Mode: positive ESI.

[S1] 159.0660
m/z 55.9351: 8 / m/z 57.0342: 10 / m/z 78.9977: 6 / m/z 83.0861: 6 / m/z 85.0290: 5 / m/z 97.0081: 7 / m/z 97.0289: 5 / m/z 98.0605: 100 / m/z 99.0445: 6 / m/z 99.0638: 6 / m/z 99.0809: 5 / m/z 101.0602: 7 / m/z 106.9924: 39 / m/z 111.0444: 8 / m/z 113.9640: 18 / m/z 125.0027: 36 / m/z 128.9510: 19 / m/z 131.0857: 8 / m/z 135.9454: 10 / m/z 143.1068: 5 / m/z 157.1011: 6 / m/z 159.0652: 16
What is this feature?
Best ion formula, uncertain: C7H11O4+. This scan alone may not settle the call. Some main peaks are unassigned, so the spectrum may be mixed. RT 179 s.

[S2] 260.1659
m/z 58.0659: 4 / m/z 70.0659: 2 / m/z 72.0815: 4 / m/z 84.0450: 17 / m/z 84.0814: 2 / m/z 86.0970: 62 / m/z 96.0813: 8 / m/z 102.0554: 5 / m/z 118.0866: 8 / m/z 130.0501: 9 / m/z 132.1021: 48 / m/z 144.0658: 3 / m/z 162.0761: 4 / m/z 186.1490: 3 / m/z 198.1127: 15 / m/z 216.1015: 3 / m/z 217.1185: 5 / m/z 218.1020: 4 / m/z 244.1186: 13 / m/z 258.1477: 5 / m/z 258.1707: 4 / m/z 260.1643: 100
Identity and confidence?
Ion C16H22NO2+, likely [M+H]+ of C16H21NO2; structure open. (p = 0.83). RT 182 s.
Peak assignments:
58.0659 C3H8N+
72.0815 C4H10N+ (C12H12O2 lost)
84.0450 C4H6NO+ (C12H16O lost)
86.0970 C5H12N+ (C11H10O2 lost)
96.0813 C6H10N+ (C10H12O2 lost)
102.0554 C4H8NO2+ (C12H14 lost)
118.0866 C5H12NO2+ (C11H10 lost)
132.1021 C6H14NO2+ (C10H8 lost)
216.1015 C13H14NO2+ (C3H8 lost)
260.1643 precursor

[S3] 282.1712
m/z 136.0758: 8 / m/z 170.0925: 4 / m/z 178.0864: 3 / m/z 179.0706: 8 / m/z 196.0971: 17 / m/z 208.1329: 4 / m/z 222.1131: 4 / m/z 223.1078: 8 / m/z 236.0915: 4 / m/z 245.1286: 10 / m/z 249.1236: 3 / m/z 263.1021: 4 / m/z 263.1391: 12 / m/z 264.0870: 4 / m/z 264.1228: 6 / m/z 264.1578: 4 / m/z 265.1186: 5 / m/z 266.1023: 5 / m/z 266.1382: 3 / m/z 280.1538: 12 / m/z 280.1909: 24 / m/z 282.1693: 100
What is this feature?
Ion C15H24NO4+, likely [M+H]+ of C15H23NO4; structure open. RT 181 s.

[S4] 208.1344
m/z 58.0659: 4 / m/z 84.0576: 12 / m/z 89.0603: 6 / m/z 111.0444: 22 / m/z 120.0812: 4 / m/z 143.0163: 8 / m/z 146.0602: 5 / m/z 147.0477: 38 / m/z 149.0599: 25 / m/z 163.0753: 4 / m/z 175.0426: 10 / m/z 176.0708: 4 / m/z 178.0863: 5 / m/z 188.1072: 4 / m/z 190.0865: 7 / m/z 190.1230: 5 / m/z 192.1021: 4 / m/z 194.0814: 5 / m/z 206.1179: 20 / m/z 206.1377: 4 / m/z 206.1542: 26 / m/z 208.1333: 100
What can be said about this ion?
Best ion formula, uncertain: C12H18NO2+. RT 183 s.

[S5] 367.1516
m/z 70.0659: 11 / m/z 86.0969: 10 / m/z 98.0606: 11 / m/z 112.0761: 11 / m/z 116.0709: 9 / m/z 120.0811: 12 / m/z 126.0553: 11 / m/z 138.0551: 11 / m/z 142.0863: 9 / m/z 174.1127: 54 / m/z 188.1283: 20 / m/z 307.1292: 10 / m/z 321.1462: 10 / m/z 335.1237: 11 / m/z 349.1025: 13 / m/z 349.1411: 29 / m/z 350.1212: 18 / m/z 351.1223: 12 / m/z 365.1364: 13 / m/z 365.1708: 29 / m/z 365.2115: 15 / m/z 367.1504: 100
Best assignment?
Best ion formula, uncertain: C17H23N2O7+. (p = 0.82). RT 182 s.
Peak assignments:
70.0659 C4H8N+
86.0969 C5H12N+
98.0606 C5H8NO+
112.0761 C6H10NO+
116.0709 C5H10NO2+
120.0811 C8H10N+
126.0553 C6H8NO2+
138.0551 C7H8NO2+
142.0863 C7H12NO2+
174.1127 C8H16NO3+ (C9H7NO4 lost)
188.1283 C9H18NO3+ (C8H5NO4 lost)
307.1292 C15H19N2O5+ (C2H4O2 lost)
321.1462 C16H21N2O5+ (CH2O2 lost)
335.1237 C16H19N2O6+ (CH4O lost)
349.1411 C17H21N2O6+ (H2O lost)
367.1504 precursor

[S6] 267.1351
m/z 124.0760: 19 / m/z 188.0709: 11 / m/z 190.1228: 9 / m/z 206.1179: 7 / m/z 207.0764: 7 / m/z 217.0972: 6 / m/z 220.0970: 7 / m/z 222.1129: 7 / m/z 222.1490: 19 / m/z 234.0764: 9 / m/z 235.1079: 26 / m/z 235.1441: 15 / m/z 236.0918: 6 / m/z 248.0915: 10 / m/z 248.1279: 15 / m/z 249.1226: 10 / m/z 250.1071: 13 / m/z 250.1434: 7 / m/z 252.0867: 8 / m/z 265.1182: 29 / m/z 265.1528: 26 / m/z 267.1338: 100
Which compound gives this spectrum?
Ion C13H19N2O4+, likely [M+H]+ of C13H18N2O4; structure open. (p = 0.82). RT 179 s.
Peak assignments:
124.0760 C7H10NO+ (C6H9NO3 lost)
188.0709 C11H10NO2+ (C2H9NO2 lost)
190.1228 C12H16NO+ (CH3NO3 lost)
206.1179 C12H16NO2+ (CH3NO2 lost)
207.0764 C10H11N2O3+ (C3H8O lost)
217.0972 C12H13N2O2+ (CH6O2 lost)
220.0970 C12H14NO3+ (CH5NO lost)
222.1129 C12H16NO3+ (CH3NO lost)
235.1079 C12H15N2O3+ (CH4O lost)
236.0918 C12H14NO4+ (CH5N lost)
249.1226 C13H17N2O3+ (H2O lost)
250.1071 C13H16NO4+ (NH3 lost)
267.1338 precursor

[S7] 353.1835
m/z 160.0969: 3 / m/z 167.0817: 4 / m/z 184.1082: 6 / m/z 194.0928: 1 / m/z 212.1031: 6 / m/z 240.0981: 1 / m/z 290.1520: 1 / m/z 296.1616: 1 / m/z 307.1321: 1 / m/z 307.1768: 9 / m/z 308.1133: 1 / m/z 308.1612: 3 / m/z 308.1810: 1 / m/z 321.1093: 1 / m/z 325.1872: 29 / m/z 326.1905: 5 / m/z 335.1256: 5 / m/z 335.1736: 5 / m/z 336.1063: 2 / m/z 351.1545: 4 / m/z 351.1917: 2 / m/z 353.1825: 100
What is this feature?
Best ion formula, uncertain: C16H25N4O5+. (p = 0.72). RT 180 s.
Peak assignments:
160.0969 C7H14NO3+ (C9H11N3O2 lost)
167.0817 C8H11N2O2+ (C8H14N2O3 lost)
184.1082 C8H14N3O2+ (C8H11NO3 lost)
194.0928 C9H12N3O2+ (C7H13NO3 lost)
212.1031 C9H14N3O3+ (C7H11NO2 lost)
240.0981 C10H14N3O4+ (C6H11NO lost)
290.1520 C15H20N3O3+ (CH5NO2 lost)
296.1616 C14H22N3O4+ (C2H3NO lost)
307.1768 C15H23N4O3+ (CH2O2 lost)
308.1612 C15H22N3O4+ (CH3NO lost)
325.1872 C15H25N4O4+ (CO lost)
335.1736 C16H23N4O4+ (H2O lost)
353.1825 precursor

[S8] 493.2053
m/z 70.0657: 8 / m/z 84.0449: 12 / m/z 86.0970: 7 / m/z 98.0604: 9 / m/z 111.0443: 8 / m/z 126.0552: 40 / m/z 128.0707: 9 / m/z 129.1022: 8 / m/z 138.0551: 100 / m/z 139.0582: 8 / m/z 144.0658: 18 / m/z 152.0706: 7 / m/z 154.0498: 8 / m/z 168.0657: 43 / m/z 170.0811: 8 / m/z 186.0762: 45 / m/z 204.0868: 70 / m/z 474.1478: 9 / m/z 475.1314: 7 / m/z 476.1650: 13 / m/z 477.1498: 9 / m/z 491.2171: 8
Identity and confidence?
Ion C20H33N2O12+, likely [M+H]+ of C20H32N2O12; structure open. Likely class: Organooxygen compounds. (p = 0.88). RT 178 s.
Peak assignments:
70.0657 C4H8N+
84.0449 C4H6NO+
86.0970 C5H12N+
98.0604 C5H8NO+
111.0443 C6H7O2+
126.0552 C6H8NO2+
128.0707 C6H10NO2+
129.1022 C6H13N2O+
138.0551 C7H8NO2+
144.0658 C6H10NO3+
152.0706 C8H10NO2+
154.0498 C7H8NO3+
168.0657 C8H10NO3+
170.0811 C8H12NO3+
186.0762 C8H12NO4+
204.0868 C8H14NO5+

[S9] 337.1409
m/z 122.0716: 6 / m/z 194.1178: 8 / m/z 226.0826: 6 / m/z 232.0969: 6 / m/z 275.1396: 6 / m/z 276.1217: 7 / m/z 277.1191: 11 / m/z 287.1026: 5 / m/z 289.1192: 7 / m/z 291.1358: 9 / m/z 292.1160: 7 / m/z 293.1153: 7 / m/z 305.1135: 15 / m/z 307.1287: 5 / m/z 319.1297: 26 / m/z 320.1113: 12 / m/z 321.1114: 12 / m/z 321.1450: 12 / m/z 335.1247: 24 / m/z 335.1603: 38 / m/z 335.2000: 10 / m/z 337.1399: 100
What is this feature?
Best ion formula, uncertain: C16H21N2O6+. (p = 0.52). RT 184 s.
Peak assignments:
194.1178 C11H16NO2+ (C5H5NO4 lost)
232.0969 C13H14NO3+ (C3H7NO3 lost)
275.1396 C15H19N2O3+ (CH2O3 lost)
277.1191 C14H17N2O4+ (C2H4O2 lost)
287.1026 C15H15N2O4+ (CH6O2 lost)
289.1192 C15H17N2O4+ (CH4O2 lost)
291.1358 C15H19N2O4+ (CH2O2 lost)
293.1153 C14H17N2O5+ (C2H4O lost)
305.1135 C15H17N2O5+ (CH4O lost)
307.1287 C15H19N2O5+ (CH2O lost)
319.1297 C16H19N2O5+ (H2O lost)
337.1399 precursor

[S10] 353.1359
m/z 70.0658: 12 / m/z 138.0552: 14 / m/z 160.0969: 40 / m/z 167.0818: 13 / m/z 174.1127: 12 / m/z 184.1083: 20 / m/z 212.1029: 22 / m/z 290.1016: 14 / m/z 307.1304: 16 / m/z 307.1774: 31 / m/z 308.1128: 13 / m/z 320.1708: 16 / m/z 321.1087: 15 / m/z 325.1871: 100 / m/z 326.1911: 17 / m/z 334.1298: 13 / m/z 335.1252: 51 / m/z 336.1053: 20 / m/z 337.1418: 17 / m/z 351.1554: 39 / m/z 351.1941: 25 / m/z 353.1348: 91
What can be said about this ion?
The ion is C16H21N2O7+. This scan alone may not settle the call. RT 179 s.

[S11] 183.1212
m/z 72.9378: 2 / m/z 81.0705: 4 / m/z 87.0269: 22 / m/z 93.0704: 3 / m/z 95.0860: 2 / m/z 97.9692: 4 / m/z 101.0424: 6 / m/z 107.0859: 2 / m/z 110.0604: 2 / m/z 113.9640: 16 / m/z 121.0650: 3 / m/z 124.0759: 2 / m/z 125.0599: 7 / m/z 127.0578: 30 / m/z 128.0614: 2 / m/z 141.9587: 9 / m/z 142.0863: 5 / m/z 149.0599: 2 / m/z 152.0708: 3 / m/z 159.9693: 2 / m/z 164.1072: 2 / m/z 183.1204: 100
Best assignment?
Losses from the precursor: C4H8 to 127.0578. By mass alone: 107.0859 C8H11+, 95.0860 C7H11+, 93.0704 C7H9+, 81.0705 C6H9+. RT 180 s.

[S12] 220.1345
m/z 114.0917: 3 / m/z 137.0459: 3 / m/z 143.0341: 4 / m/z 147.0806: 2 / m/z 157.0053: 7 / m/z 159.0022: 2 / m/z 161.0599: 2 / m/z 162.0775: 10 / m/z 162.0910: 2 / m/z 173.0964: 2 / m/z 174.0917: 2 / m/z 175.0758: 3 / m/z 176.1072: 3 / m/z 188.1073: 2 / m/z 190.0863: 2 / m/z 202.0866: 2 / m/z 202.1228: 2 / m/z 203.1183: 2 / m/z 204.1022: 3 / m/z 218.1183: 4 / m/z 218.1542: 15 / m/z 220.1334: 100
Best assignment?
Best ion formula, uncertain: C13H18NO2+. This scan alone may not settle the call. RT 183 s.

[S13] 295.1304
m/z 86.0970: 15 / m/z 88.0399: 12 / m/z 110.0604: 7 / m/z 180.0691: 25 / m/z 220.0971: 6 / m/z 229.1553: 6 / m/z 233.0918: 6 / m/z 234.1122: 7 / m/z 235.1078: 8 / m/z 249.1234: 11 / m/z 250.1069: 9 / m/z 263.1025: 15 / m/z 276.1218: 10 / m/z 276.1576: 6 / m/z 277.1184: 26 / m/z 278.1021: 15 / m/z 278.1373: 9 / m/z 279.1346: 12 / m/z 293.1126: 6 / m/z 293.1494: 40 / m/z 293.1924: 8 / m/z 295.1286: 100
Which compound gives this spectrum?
Best ion formula, uncertain: C14H19N2O5+. (p = 0.82). RT 178 s.
Peak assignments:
86.0970 C5H12N+
88.0399 C3H6NO2+
110.0604 C6H8NO+ (C8H11NO4 lost)
180.0691 C12H8N2+•
220.0971 C12H14NO3+ (C2H5NO2 lost)
233.0918 C12H13N2O3+ (C2H6O2 lost)
234.1122 C13H16NO3+ (CH3NO2 lost)
235.1078 C12H15N2O3+ (C2H4O2 lost)
249.1234 C13H17N2O3+ (CH2O2 lost)
250.1069 C13H16NO4+ (CH3NO lost)
263.1025 C13H15N2O4+ (CH4O lost)
277.1184 C14H17N2O4+ (H2O lost)
278.1021 C14H16NO5+ (NH3 lost)
295.1286 precursor

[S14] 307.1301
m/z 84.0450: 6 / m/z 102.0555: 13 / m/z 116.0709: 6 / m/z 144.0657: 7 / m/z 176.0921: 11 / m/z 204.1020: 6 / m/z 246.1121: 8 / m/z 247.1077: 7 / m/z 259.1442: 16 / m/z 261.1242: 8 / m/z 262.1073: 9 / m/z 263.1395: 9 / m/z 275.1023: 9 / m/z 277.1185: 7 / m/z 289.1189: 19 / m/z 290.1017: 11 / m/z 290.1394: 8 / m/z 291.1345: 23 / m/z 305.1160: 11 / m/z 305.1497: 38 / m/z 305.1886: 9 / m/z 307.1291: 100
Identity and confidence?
Best ion formula, uncertain: C15H19N2O5+. (p = 0.78). RT 182 s.
Peak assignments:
84.0450 C4H6NO+
102.0555 C4H8NO2+
116.0709 C5H10NO2+ (C10H9NO3 lost)
144.0657 C6H10NO3+ (C9H9NO2 lost)
176.0921 C7H14NO4+ (C8H5NO lost)
204.1020 C12H14NO2+ (C3H5NO3 lost)
246.1121 C14H16NO3+ (CH3NO2 lost)
247.1077 C13H15N2O3+ (C2H4O2 lost)
261.1242 C14H17N2O3+ (CH2O2 lost)
262.1073 C14H16NO4+ (CH3NO lost)
263.1395 C14H19N2O3+ (CO2 lost)
275.1023 C14H15N2O4+ (CH4O lost)
277.1185 C14H17N2O4+ (CH2O lost)
289.1189 C15H17N2O4+ (H2O lost)
290.1017 C15H16NO5+ (NH3 lost)
307.1291 precursor

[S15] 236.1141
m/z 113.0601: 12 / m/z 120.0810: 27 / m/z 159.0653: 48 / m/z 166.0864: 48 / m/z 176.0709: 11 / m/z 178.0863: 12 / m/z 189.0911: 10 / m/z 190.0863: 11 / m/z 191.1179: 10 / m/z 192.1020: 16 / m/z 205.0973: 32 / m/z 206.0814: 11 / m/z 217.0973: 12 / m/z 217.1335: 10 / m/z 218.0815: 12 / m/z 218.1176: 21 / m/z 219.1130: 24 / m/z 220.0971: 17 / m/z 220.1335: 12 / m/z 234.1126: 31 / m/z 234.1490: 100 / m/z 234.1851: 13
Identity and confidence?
The ion is C9H18NO6+. This scan alone may not settle the call. RT 184 s.

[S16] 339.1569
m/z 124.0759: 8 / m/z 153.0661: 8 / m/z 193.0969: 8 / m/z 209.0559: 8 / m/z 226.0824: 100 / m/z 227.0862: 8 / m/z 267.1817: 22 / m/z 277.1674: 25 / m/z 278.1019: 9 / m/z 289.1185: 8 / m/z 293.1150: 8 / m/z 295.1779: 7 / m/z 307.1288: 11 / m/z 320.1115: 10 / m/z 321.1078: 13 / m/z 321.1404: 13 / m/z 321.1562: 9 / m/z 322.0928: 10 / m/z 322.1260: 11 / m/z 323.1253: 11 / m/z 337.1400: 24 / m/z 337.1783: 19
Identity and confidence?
Unassigned. RT 181 s.

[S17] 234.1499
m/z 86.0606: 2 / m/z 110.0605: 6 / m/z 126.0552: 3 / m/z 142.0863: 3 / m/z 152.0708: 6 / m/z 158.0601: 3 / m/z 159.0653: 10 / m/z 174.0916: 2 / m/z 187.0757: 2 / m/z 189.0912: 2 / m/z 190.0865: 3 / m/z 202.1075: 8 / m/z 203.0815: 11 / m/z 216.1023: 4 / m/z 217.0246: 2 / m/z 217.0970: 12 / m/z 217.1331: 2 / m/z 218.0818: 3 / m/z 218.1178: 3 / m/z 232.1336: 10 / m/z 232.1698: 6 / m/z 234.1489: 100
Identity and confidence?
Best ion formula, uncertain: C14H20NO2+. RT 179 s.

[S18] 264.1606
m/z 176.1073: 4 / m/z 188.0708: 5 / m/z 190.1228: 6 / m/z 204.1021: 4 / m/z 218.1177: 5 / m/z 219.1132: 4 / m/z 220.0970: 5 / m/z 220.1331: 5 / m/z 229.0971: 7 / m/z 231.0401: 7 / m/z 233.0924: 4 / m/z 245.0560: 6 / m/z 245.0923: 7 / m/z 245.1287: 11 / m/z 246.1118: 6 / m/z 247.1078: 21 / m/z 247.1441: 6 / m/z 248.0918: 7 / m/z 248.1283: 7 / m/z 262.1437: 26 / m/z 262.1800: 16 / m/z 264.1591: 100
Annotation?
Ion C15H22NO3+, likely [M+H]+ of C15H21NO3; structure open. RT 179 s.

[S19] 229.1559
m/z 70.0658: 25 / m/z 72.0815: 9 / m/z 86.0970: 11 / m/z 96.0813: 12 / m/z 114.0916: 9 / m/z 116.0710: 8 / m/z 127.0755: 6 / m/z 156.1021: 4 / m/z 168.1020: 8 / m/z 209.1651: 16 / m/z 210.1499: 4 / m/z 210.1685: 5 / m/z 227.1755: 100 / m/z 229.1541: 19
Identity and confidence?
The ion is C11H21N2O3+. This scan alone may not settle the call. RT 177 s.

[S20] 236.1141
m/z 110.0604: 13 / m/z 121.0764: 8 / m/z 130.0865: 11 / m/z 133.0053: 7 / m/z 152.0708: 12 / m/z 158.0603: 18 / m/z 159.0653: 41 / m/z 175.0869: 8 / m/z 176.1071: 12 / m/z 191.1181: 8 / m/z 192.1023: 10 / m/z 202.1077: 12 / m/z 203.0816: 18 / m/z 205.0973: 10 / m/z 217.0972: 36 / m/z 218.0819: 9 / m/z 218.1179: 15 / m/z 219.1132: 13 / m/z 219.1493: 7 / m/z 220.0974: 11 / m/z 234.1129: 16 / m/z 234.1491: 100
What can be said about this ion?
The ion is C9H18NO6+. This scan alone may not settle the call. RT 178 s.

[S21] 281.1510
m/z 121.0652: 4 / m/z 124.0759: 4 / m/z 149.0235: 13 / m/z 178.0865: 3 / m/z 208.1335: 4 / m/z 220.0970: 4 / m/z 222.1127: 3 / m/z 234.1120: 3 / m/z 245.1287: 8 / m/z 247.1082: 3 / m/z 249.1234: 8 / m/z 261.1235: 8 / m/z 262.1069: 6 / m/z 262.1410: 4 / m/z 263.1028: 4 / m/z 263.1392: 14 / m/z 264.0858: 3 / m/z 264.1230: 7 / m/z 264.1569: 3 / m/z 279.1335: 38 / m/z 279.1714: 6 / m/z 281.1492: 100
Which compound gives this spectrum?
Ion C14H21N2O4+, likely [M+H]+ of C14H20N2O4; structure open. RT 183 s.

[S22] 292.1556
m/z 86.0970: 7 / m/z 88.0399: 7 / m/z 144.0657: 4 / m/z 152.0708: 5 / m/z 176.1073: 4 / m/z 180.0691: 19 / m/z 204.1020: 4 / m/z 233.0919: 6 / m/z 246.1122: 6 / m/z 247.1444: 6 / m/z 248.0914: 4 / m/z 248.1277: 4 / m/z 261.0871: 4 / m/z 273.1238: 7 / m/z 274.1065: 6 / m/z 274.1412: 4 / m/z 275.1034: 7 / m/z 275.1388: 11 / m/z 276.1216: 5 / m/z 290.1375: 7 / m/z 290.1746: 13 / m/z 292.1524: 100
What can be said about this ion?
Losses from the precursor: C2H6O to 246.1122. By mass alone: 144.0657 C6H10NO3+, 88.0399 C3H6NO2+, 86.0970 C5H12N+. Commonly read as 86.0970 (leucine or isoleucine immonium), though other structures fit. RT 179 s.

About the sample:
Listed for the study as a whole: Synechococcus, environmental samples
Mass spectrometer: Q Exactive HF-X
Study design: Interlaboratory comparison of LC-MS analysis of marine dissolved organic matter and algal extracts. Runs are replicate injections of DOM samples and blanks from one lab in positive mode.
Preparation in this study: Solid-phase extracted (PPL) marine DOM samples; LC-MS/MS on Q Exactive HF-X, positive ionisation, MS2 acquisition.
Method: positive mode, MS2, Q Exactive HF-X
Dataset: DOM Interlab-LCMS 2021 - lab 18
Tags: DOM, Interlab LCMS
